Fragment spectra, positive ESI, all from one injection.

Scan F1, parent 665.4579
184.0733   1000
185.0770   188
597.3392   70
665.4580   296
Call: Likely the lipid PS O-28:1 (C34H66NO9P, [M+H]+). What was isolated is the M+1 isotope of that ion. (p = 0.71). Retention time: 5.3 min. Collision energy 23.

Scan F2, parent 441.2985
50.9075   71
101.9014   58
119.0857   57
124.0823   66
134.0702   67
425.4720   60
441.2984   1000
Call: Tentative composition C26H42NaO4+. This ion alone may not settle the call. The spectrum may be mixed. Retention time: 5.6 min. Collision energy 23.

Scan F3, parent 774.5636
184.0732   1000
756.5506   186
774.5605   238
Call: Likely the lipid PC 34:2;O (C42H80NO9P, [M+H]+). (p = 0.82). Retention time: 6.0 min. Collision energy 23.
Peak assignments: 774.5605 = precursor; 184.0732 = C5H15NO4P+

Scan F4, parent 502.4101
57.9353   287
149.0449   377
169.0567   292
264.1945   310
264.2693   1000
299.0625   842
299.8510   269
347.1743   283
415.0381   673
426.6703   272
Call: Composition C28H56NO6+; not identified further. This scan alone may not settle the call. Some main peaks are unassigned, so the spectrum may be mixed. Retention time: 6.0 min. Collision energy 23.

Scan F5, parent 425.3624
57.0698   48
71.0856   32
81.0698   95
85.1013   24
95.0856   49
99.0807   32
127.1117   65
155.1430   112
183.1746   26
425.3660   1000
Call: Ranked ion formulas (unconfirmed): C26H49O4+ 0.89. If right, neutral C26H48O4, [M+H]+. If C26H49O4+: fragment formulas: 183.1746 C12H23O+, 155.1430 C10H19O+, 127.1117 C8H15O+, 99.0807 C6H11O+, 95.0856 C7H11+, 85.1013 C6H13+, 81.0698 C6H9+, 71.0856 C5H11+, 57.0698 C4H9+. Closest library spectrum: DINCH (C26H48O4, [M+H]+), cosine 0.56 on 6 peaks; too weak to name it. Retention time: 6.1 min. Collision energy 23.

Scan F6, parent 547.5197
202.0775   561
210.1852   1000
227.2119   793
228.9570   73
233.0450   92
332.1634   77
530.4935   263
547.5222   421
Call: Tentative composition C35H67N2O2+. (p = 0.64). Retention time: 6.2 min. Collision energy 23.
Peak assignments: 547.5222 = precursor; 530.4935 = C35H64NO2+ (loss of NH3); 227.2119 = C13H27N2O+; 210.1852 = C13H24NO+

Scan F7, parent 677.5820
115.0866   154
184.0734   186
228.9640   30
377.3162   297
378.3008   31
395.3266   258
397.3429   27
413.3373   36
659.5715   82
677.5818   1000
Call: Mass differences fit H2O to 659.5715. Retention time: 7.0 min. Collision energy 23.

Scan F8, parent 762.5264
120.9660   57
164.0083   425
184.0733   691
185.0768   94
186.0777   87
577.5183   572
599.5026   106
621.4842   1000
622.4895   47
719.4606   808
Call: Likely the lipid PS 34:1 (C40H76NO10P, [M+H]+). This scan alone may not settle the call. (p = 0.85) The spectrum may be mixed. Retention time: 7.1 min. Collision energy 23.
Peak assignments: 621.4842 = C34H70O7P+; 599.5026 = C39H67O4+; 577.5183 = C37H69O4+; 184.0733 = C5H15NO4P+

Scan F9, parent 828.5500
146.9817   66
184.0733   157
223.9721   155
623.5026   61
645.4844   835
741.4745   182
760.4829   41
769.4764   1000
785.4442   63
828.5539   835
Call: C46H80NNaO8P+; most likely C46H80NO8P as [M+Na]+. No structure assigned. Class: Glycerophospholipids. (p = 0.89). Retention time: 7.2 min. Collision energy 23.
Peak assignments: 828.5539 = precursor; 769.4764 = C43H71NaO8P+ (loss of C3H9N); 223.9721 = C6H4NNaO5P+; 146.9817 = C2H5NaO4P+

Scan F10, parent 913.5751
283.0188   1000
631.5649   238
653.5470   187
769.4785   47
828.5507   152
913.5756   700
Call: Tentatively the lipid PI 38:2 (C47H87O13P, [M+Na]+). This ion alone may not settle the call. (p = 0.69). Retention time: 7.2 min. Collision energy 23.
Peak assignments: 913.5756 = precursor; 283.0188 = C6H13NaO9P+

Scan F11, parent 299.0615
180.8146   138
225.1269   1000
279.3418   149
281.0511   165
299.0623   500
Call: Tentative composition C20H12OP+. May be an in-source fragment. Retention time: 7.3 min. Collision energy 23.

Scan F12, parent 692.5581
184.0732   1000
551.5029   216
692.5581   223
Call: Likely the lipid PC O-30:0 (C38H78NO7P, [M+H]+). (p = 0.88). Retention time: 7.3 min. Collision energy 23.
Peak assignments: 692.5581 = precursor; 551.5029 = C35H67O4+; 184.0732 = C5H15NO4P+

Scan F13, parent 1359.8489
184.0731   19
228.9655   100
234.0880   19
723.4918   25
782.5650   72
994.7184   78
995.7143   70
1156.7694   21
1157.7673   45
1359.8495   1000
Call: Composition C68H124N2NaO23+; not identified further. This ion alone may not settle the call. Retention time: 7.5 min. Collision energy 23.

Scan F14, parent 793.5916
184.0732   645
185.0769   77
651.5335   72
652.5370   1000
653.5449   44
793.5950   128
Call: Tentative composition C46H83NO7P+. What was isolated is the M+1 isotope of that ion. The spectrum may be mixed. Retention time: 7.6 min. Collision energy 23.

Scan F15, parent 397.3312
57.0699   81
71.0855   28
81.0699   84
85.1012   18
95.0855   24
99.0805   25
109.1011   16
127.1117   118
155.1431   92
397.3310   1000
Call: Composition C24H45O4+; not identified further. Class: Fatty Acyls. (p = 0.99). Retention time: 7.9 min. Collision energy 23.
Peak assignments: 397.3310 = precursor; 155.1431 = C10H19O+; 127.1117 = C8H15O+; 109.1011 = C8H13+; 99.0805 = C6H11O+; 95.0855 = C7H11+; 85.1012 = C6H13+; 81.0699 = C6H9+; 71.0855 = C5H11+; 57.0699 = C4H9+
Structure candidates for C24H46O5 [M+H-H2O]+, most likely first: 18% [2-(hydroxymethyl)-2-(octanoyloxymethyl)butyl] decanoate, CCCCCCCCCC(=O)OCC(CC)(CO)COC(=O)CCCCCCC; 82% not listed

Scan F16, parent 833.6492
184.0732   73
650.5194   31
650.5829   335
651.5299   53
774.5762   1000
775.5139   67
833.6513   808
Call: Likely the lipid SM 42:3;O2 (C47H91N2O6P, [M+Na]+). This ion alone may not settle the call. (p = 0.86). Retention time: 8.0 min. Collision energy 23.
Peak assignments: 833.6513 = precursor; 774.5762 = C44H82NNaO6P+ (loss of C3H9N)

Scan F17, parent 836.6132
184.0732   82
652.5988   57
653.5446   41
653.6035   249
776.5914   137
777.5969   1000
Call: Tentative composition C48H87NO8P+. This scan alone may not settle the call. The spectrum may be mixed. Retention time: 8.3 min. Collision energy 23.

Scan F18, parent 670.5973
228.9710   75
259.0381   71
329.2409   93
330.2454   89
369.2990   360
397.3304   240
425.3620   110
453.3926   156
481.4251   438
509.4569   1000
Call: Tentative composition C40H80NO6+. Retention time: 9.4 min. Collision energy 23.
Peak assignments: 509.4569 = C32H61O4+; 481.4251 = C30H57O4+; 453.3926 = C28H53O4+; 425.3620 = C26H49O4+; 397.3304 = C24H45O4+; 369.2990 = C22H41O4+

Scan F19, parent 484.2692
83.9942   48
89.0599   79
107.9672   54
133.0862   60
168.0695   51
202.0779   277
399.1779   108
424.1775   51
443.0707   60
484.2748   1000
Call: Unknown. Retention time: 9.5 min. Collision energy 23.

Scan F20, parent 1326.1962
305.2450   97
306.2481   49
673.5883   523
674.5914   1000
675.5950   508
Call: Tentative composition C90H156NaO4+. What was isolated is the M+2 isotope of that ion. Retention time: 12.3 min. Collision energy 23.

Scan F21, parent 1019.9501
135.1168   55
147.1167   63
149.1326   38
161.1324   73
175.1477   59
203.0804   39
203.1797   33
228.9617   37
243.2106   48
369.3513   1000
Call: No confident match or formula. Retention time: 12.3 min. Collision energy 23.

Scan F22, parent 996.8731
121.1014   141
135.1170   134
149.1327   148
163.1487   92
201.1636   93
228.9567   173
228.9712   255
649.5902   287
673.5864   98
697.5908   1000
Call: No annotation. Retention time: 13.4 min. Collision energy 23.

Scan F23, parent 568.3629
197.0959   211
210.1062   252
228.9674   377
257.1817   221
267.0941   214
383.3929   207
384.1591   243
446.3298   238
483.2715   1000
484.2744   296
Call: Tentative composition C34H50NO6+. Retention time: 13.9 min. Collision energy 23.

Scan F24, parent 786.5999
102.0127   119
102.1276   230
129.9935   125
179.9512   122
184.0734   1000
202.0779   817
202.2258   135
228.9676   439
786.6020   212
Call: Tentative composition C44H85NO8P+. Class: Glycerophospholipids. (p = 0.82) The spectrum may be mixed. Retention time: 15.0 min. Collision energy 23.
Peak assignments: 786.6020 = precursor; 184.0734 = C5H15NO4P+; 102.1276 = C6H16N+

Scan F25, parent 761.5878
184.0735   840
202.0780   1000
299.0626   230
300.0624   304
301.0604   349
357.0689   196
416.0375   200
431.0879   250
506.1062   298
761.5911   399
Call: Tentative composition C42H83NO8P+. What was isolated is the M+1 isotope of that ion. The spectrum may be mixed. Retention time: 15.0 min. Collision energy 23.

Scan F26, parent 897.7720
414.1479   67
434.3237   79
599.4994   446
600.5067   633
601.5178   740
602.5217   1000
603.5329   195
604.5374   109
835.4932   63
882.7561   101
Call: Composition C57H102NO6+; not identified further. What was isolated is the M+1 isotope of that ion. Retention time: 16.7 min. Collision energy 23.

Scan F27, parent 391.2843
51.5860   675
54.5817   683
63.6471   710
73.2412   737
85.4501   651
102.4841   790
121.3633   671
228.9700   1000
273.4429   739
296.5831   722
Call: Composition C24H39O4+; not identified further. This ion alone may not settle the call. Some main peaks are unassigned, so the spectrum may be mixed. Retention time: 17.6 min. Collision energy 23.

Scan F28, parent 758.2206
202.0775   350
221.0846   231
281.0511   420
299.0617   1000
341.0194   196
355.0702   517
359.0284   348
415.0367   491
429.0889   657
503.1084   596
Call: Unassigned. Retention time: 18.4 min. Collision energy 23.

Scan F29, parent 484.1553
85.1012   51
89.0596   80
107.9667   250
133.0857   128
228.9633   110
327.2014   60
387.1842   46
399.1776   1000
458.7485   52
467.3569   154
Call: Unassigned. The spectrum may be mixed. Retention time: 20.1 min. Collision energy 23.

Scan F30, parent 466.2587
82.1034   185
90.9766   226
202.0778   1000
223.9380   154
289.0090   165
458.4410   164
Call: Ranked ion formulas (unconfirmed): C28H36NO5+ 0.09. Retention time: 20.2 min. Collision energy 23.

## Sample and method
Sample origin: Homo sapiens
Instrument: Thermo Orbitrap Exploris 240
Sample: treatment: mock infection; strain: HFF-hTERT fibroblasts; material: cultured fibroblast cells; time: 48 hours post infection; sample source: Primary human fibroblast cells (HFF)
Data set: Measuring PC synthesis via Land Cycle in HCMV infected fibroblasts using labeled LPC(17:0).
